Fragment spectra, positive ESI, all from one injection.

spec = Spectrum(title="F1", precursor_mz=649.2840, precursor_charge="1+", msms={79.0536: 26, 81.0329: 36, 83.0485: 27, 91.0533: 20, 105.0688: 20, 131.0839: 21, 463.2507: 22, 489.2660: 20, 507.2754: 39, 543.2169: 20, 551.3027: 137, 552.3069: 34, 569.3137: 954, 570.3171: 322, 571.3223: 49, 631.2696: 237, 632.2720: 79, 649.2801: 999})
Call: Best ion formula, uncertain: C24H51NaO16P+. (p = 0.68). RT 2.1 min.
Chance of each structure for C24H51O16P [M+Na]+: O=P(O)(O)OCCOCCOCCOCCOCCOCCOCCOCCOCCOCCOCCOCCO (in silico) 0.21; not listed 0.79
Peak formulas, by exact mass: 507.2754: C22H44NaO11+; 551.3027: C24H48NaO12+ (H3PO4 lost); 569.3137: C24H50NaO13+ (HPO3 lost); 631.2696: C24H49NaO15P+ (H2O lost); 649.2801: C24H51NaO16P+ (precursor)

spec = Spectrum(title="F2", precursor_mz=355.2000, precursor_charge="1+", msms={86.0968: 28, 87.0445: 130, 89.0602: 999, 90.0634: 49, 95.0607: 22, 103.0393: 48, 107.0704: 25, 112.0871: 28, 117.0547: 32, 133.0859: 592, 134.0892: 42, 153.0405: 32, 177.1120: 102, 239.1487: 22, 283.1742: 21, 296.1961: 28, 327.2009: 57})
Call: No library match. Formula: undetermined. Low-mass fragments fit 89.0602 C4H9O2+, 87.0445 C4H7O2+. RT 2.1 min.

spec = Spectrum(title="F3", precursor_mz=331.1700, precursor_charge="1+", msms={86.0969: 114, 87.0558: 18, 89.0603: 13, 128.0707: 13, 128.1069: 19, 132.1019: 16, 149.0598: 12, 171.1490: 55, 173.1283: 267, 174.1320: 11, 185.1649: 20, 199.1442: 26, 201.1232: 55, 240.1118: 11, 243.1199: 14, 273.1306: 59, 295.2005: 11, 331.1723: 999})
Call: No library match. Formula: undetermined. Low-mass fragments fit 89.0603 C4H9O2+, 87.0558 C3H7N2O+, 86.0969 C5H12N+. RT 2.2 min.

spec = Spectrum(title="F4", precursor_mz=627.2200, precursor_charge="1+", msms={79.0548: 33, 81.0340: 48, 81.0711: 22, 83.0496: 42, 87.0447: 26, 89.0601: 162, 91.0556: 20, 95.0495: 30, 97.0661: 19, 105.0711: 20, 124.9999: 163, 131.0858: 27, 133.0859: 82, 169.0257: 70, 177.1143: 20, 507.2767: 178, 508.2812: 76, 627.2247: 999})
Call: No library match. Formula: undetermined. Low-mass fragments fit 131.0858 C10H11+, 95.0495 C6H7O+, 89.0601 C4H9O2+, 87.0447 C4H7O2+, 83.0496 C5H7O+, 81.0340 C5H5O+, 79.0548 C6H7+. RT 2.2 min.

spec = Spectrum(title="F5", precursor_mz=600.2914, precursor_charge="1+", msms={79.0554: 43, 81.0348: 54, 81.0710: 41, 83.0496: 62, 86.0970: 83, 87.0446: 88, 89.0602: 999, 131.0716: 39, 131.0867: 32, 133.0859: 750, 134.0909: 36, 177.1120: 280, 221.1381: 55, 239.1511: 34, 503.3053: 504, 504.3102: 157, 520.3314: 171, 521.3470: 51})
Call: [M+NH4]+ of C22H46O15S; best candidate, uncertain: O=S(=O)(O)OCCOCCOCCOCCOCCOCCOCCOCCOCCOCCOCCO. (p = 0.65). RT 2.2 min.
Chance of each structure for C22H46O15S [M+NH4]+: O=S(=O)(O)OCCOCCOCCOCCOCCOCCOCCOCCOCCOCCOCCO 0.65; not listed 0.35
Peak formulas, by exact mass: 83.0496: C5H7O+; 87.0446: C4H7O2+; 89.0602: C4H9O2+; 177.1120: C8H17O4+; 221.1381: C10H21O5+; 503.3053: C22H47O12+ (H3NO3S lost)

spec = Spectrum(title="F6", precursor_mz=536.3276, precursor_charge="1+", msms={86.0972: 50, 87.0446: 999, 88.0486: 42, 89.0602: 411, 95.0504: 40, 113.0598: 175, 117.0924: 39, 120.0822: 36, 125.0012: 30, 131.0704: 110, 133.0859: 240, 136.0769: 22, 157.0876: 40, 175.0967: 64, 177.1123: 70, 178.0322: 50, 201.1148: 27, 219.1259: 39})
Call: Ion C22H50NO13+, likely [M+NH4]+ of C22H46O13; structure open. (p = 0.83). RT 2.2 min.
Peak formulas, by exact mass: 87.0446: C4H7O2+; 89.0602: C4H9O2+; 113.0598: C6H9O2+; 131.0704: C6H11O3+; 175.0967: C8H15O4+; 177.1123: C8H17O4+

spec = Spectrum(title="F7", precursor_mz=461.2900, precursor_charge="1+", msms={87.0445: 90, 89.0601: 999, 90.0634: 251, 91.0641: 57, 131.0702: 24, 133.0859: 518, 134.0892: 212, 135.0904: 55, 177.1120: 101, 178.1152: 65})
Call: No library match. Tentative formulas, best first: C27H41O6+ 0.45. Low-mass fragments fit 89.0601 C4H9O2+, 87.0445 C4H7O2+. RT 2.2 min.

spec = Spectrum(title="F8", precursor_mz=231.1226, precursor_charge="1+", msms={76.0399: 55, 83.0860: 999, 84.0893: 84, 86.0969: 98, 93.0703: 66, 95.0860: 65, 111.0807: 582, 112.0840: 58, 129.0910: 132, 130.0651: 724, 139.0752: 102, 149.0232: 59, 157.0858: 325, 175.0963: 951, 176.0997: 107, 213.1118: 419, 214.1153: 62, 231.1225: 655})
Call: Ion C11H19O5+, likely [M+H]+ of C11H18O5; structure open. (p = 0.76). RT 2.2 min.
Chance of each structure for C11H18O5 [M+H]+: 8-(oxiran-2-ylmethoxy)-8-oxooctanoic acid, O=C(O)CCCCCCC(=O)OCC1CO1 0.23; not listed 0.77
Peak formulas, by exact mass: 83.0860: C6H11+; 93.0703: C7H9+; 95.0860: C7H11+; 111.0807: C7H11O+; 129.0910: C7H13O2+; 139.0752: C8H11O2+ (C3H8O3 lost); 157.0858: C8H13O3+ (C3H6O2 lost); 175.0963: C8H15O4+ (C3H4O lost); 213.1118: C11H17O4+ (H2O lost); 231.1225: C11H19O5+ (precursor)

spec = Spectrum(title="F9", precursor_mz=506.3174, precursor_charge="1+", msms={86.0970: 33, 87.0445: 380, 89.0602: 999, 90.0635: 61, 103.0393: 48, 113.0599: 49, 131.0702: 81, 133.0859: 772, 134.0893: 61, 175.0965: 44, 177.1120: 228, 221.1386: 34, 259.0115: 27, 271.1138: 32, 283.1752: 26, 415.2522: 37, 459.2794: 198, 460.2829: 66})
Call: Ion C21H48NO12+, likely [M+NH4]+ of C21H44O12; structure open. (p = 0.87). RT 2.2 min.
Chance of each structure for C21H44O12 [M+NH4]+: OCCOCCOCCOCCOCCOCOCCOCCOCCOCCOCCO (in silico) 0.09; OCCOCCOCC(COCCOCCO)(COCCOCCO)COCCOCCO 0.08; OCCOCCOCCOCCOCCOCC(O)COCCOCCOCCOCCO (in silico) 0.04; not listed 0.79
Peak formulas, by exact mass: 87.0445: C4H7O2+; 89.0602: C4H9O2+; 103.0393: C4H7O3+; 113.0599: C6H9O2+; 131.0702: C6H11O3+; 175.0965: C8H15O4+; 177.1120: C8H17O4+; 459.2794: C20H43O11+ (CH5NO lost)

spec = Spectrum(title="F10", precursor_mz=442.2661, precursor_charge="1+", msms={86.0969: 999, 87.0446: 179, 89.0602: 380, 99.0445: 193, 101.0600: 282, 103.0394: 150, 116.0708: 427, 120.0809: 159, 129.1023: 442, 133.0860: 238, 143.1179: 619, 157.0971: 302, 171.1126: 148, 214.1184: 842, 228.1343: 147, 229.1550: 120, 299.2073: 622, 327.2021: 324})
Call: Best ion formula, uncertain: C20H36N5O6+. (p = 0.53). RT 2.2 min.
Chance of each structure for C20H35N5O6 [M+H]+: CCC(C)C(NC(=O)CNC(=O)C(NC(=O)CN)C(C)C)C(=O)N1CCCC1C(=O)O 0.08; CCC(C)C(NC(N)=O)C(=O)NCC(=O)NC(CC(C)C)C(=O)N1CCCC1C(=O)O (in silico) 0.04; not listed 0.88
Peak formulas, by exact mass: 86.0969: C5H12N+; 87.0446: C4H7O2+; 89.0602: C4H9O2+; 99.0445: C5H7O2+; 101.0600: C5H9O2+; 103.0394: C4H7O3+; 116.0708: C5H10NO2+; 120.0809: C8H10N+; 129.1023: C6H13N2O+; 143.1179: C7H15N2O+; 157.0971: C7H13N2O2+; 171.1126: C8H15N2O2+; 214.1184: C9H16N3O3+; 228.1343: C10H18N3O3+; 229.1550: C11H21N2O3+; 299.2073: C14H27N4O3+; 327.2021: C15H27N4O4+

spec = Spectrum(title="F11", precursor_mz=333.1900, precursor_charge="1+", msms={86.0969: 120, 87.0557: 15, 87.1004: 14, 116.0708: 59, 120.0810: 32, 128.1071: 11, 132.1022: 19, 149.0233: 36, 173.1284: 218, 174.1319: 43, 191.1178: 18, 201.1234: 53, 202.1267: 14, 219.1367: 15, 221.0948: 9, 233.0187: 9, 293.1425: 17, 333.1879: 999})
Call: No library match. Formula: undetermined. Low-mass fragments fit 120.0810 C8H10N+, 116.0708 C5H10NO2+, 87.0557 C3H7N2O+, 86.0969 C5H12N+. RT 2.2 min.

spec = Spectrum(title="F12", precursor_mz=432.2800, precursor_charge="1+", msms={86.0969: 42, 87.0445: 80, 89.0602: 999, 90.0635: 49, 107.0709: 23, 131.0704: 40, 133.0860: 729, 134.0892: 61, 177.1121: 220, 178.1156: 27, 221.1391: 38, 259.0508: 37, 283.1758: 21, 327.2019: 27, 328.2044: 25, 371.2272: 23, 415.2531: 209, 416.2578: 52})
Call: Likely Nonaethylene glycol, OCCOCCOCCOCCOCCOCCOCCOCCOCCO (C18H38O10, [M+NH4]+). Likely class: Organooxygen compounds. (p = 0.87). RT 2.3 min.
Chance of each structure for C18H38O10 [M+NH4]+: Nonaethylene glycol, OCCOCCOCCOCCOCCOCCOCCOCCOCCO 0.87; not listed 0.13
Peak formulas, by exact mass: 87.0445: C4H7O2+; 89.0602: C4H9O2+ (piece *CCOCCO); 177.1121: C8H17O4+ (piece *CCOCCOCCOCCO); 415.2531: C18H39O10+ (NH3 lost)

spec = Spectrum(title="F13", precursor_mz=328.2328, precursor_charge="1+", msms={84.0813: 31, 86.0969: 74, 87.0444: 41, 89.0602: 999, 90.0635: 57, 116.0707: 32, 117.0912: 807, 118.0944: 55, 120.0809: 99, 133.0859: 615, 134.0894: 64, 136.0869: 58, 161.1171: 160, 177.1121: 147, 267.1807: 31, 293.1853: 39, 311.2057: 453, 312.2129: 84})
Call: Likely CCOCCOCCOCCOCCOCCOCCO (C14H30O7, [M+NH4]+). (p = 0.71). RT 2.3 min.
Chance of each structure for C14H30O7 [M+NH4]+: CCOCCOCCOCCOCCOCCOCCO 0.71; not listed 0.29
Peak formulas, by exact mass: 87.0444: C4H7O2+; 89.0602: C4H9O2+; 117.0912: C6H13O2+ (piece *CCOCCOCC); 161.1171: C8H17O3+ (piece *CCOCCOCCOCC); 177.1121: C8H17O4+; 311.2057: C14H31O7+ (NH3 lost)

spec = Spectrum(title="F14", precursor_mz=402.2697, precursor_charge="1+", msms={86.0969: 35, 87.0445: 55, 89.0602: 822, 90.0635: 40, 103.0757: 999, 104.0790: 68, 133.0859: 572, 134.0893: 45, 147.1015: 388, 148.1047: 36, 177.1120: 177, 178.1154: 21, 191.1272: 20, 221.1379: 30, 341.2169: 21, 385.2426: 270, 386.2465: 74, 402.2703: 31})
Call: Likely COCCOCCOCCOCCOCCOCCOCCOCCO (C17H36O9, [M+NH4]+). (p = 0.77). RT 2.3 min.
Chance of each structure for C17H36O9 [M+NH4]+: COCCOCCOCCOCCOCCOCCOCCOCCO 0.77; not listed 0.23
Peak formulas, by exact mass: 87.0445: C4H7O2+; 89.0602: C4H9O2+; 103.0757: C5H11O2+ (piece *CCOCCOC); 147.1015: C7H15O3+ (piece *CCOCCOCCOC); 177.1120: C8H17O4+; 385.2426: C17H37O9+ (NH3 lost); 402.2703: C17H40NO9+ (precursor)

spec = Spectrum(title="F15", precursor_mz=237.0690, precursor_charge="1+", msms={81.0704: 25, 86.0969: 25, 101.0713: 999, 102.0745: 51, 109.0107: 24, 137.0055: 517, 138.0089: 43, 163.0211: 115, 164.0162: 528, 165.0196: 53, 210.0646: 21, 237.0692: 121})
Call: Ion C11H13N2O2S+, likely [M+H]+ of C11H12N2O2S; structure open. (p = 0.78). RT 2.3 min.
Peak formulas, by exact mass: 101.0713: C4H9N2O+; 137.0055: C7H5OS+; 163.0211: C9H7OS+ (C2H6N2O lost); 164.0162: C8H6NOS+ (C3H7NO lost); 237.0692: C11H13N2O2S+ (precursor)

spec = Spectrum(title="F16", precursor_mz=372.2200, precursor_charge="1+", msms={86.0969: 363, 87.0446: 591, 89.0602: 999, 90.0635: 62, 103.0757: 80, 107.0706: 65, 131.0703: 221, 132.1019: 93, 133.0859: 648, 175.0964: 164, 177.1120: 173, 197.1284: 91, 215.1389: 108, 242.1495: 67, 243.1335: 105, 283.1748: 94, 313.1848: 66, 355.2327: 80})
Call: Best ion formula, uncertain: C15H34NO9+. A better scan would help confirm this. (p = 0.72). RT 2.3 min.
Peak formulas, by exact mass: 87.0446: C4H7O2+; 89.0602: C4H9O2+; 103.0757: C5H11O2+; 107.0706: C4H11O3+; 131.0703: C6H11O3+; 175.0964: C8H15O4+; 177.1120: C8H17O4+; 283.1748: C12H27O7+ (C3H7NO2 lost); 313.1848: C13H29O8+ (C2H5NO lost)

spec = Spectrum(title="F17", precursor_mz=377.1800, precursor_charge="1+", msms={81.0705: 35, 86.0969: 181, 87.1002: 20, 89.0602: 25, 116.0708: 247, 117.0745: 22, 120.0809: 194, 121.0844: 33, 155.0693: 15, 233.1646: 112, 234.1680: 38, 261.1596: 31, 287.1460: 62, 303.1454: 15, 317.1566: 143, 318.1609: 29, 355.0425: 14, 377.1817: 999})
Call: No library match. Formula: undetermined. Low-mass fragments fit 120.0809 C8H10N+, 116.0708 C5H10NO2+, 89.0602 C4H9O2+, 86.0969 C5H12N+, 81.0705 C6H9+. RT 2.3 min.

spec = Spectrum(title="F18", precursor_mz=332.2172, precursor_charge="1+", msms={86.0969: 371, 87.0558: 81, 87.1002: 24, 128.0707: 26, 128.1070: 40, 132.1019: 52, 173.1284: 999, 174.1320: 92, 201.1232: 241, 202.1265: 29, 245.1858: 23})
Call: Tentatively Ser-Ile-Leu, CCC(C)C(NC(=O)C(N)CO)C(=O)NC(CC(C)C)C(=O)O or a related isomer (C15H29N3O5, [M+H]+). (p = 0.51). RT 2.3 min.
Chance of each structure for C15H29N3O5 [M+H]+: Ser-Ile-Ile, CCC(C)C(NC(=O)C(NC(=O)C(N)CO)C(C)CC)C(=O)O 0.16; Ser-Ile-Leu, CCC(C)C(NC(=O)C(N)CO)C(=O)NC(CC(C)C)C(=O)O 0.10; Ser-Leu-Leu, CC(C)CC(NC(=O)C(CC(C)C)NC(=O)C(N)CO)C(=O)O 0.04; Ser-Leu-Ile, CCC(C)C(NC(=O)C(CC(C)C)NC(=O)C(N)CO)C(=O)O 0.04; not listed 0.66
Peak formulas, by exact mass: 86.0969: C5H12N+; 87.0558: C3H7N2O+; 128.1070: C7H14NO+; 132.1019: C6H14NO2+; 173.1284: C8H17N2O2+; 201.1232: C9H17N2O3+

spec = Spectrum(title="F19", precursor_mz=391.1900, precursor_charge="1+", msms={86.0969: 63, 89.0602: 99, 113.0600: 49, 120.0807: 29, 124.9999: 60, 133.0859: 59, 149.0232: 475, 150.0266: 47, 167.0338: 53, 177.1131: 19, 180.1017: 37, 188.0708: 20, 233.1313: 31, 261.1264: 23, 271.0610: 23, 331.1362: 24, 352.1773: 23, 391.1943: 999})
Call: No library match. Formula: undetermined. Low-mass fragments fit 120.0807 C8H10N+, 89.0602 C4H9O2+, 86.0969 C5H12N+. RT 2.3 min.

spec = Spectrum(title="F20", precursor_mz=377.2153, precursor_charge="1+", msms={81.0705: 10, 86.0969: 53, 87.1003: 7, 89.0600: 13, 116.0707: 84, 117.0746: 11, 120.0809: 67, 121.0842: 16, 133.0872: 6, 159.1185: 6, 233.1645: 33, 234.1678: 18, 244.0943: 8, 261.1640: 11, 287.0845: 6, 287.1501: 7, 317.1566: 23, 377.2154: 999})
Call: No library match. Formula: undetermined. Low-mass fragments fit 120.0809 C8H10N+, 116.0707 C5H10NO2+, 89.0600 C4H9O2+, 86.0969 C5H12N+, 81.0705 C6H9+. RT 2.3 min.

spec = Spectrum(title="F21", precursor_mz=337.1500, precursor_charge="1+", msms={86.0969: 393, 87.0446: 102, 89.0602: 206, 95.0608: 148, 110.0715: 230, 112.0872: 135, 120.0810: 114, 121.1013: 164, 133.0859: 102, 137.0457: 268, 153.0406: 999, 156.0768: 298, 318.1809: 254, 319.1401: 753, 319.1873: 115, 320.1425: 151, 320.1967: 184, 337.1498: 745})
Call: Best ion formula, uncertain: C15H21N4O5+. The call may need more than this one scan. (p = 0.66). RT 2.4 min.
Chance of each structure for C15H20N4O5 [M+H]+: Gly-Asn-Phe, NCC(=O)NC(CC(N)=O)C(=O)NC(Cc1ccccc1)C(=O)O 0.17; Asn-Gly-Phe, NC(=O)CC(N)C(=O)NCC(=O)NC(Cc1ccccc1)C(=O)O 0.04; not listed 0.79
Peak formulas, by exact mass: 86.0969: C5H12N+; 87.0446: C4H7O2+; 89.0602: C4H9O2+; 95.0608: C5H7N2+; 110.0715: C5H8N3+; 112.0872: C5H10N3+; 120.0810: C8H10N+; 121.1013: C9H13+; 153.0406: C5H5N4O2+; 156.0768: C6H10N3O2+; 319.1401: C15H19N4O4+ (H2O lost); 337.1498: C15H21N4O5+ (precursor)

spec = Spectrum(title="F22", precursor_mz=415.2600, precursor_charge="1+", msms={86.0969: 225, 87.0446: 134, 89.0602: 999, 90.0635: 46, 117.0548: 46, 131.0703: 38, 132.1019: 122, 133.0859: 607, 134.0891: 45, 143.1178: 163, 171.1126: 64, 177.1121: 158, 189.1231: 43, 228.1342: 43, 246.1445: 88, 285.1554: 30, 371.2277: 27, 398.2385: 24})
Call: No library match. Formula: undetermined. Low-mass fragments fit 89.0602 C4H9O2+, 87.0446 C4H7O2+, 86.0969 C5H12N+. RT 2.4 min.

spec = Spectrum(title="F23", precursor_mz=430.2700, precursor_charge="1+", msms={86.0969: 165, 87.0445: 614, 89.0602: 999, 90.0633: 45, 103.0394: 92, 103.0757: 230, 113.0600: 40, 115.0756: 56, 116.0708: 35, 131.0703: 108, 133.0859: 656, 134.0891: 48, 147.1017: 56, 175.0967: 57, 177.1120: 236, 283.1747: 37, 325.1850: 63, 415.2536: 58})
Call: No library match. Formula: undetermined. Low-mass fragments fit 103.0394 C4H7O3+, 89.0602 C4H9O2+, 87.0445 C4H7O2+, 86.0969 C5H12N+. RT 2.4 min.

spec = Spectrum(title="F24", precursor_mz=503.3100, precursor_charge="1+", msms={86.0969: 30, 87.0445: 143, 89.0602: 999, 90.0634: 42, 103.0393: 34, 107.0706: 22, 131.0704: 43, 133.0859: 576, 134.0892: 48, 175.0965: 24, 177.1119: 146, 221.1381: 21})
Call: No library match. Tentative formulas, best first: C28H43N2O6+ 0.35. Low-mass fragments fit 89.0602 C4H9O2+, 87.0445 C4H7O2+. RT 2.4 min.

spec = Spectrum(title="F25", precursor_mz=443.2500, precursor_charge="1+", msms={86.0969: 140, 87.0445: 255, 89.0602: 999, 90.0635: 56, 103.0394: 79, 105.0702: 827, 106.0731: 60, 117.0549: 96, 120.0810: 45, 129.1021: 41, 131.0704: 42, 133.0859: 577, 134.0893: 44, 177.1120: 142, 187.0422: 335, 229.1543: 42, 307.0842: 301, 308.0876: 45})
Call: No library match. Formula: undetermined. Low-mass fragments fit 117.0549 C5H9O3+, 105.0702 C8H9+, 103.0394 C4H7O3+, 89.0602 C4H9O2+, 87.0445 C4H7O2+, 86.0969 C5H12N+. RT 2.4 min.

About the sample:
Organism: Homo sapiens
Instrument: Q Exactive
Study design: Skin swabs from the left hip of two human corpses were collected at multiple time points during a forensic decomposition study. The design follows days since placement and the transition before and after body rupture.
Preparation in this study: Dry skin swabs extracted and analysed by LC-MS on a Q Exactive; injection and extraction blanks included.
Sample metadata: time: 10 days since placement; material: skin swab, left hip (dry swab); clinical group: post rupture
Data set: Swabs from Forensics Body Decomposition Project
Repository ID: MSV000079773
